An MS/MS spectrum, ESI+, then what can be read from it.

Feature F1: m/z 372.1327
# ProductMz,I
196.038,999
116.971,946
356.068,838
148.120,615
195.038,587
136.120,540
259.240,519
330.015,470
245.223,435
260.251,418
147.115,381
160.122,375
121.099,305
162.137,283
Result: Not annotated. Observed at 631 s.

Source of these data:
Organism listed for the study: Homo sapiens/Rattus norvegicus
Study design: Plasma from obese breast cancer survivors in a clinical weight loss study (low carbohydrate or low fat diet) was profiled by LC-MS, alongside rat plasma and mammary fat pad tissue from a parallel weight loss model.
Method: QTOF positive mode
Project: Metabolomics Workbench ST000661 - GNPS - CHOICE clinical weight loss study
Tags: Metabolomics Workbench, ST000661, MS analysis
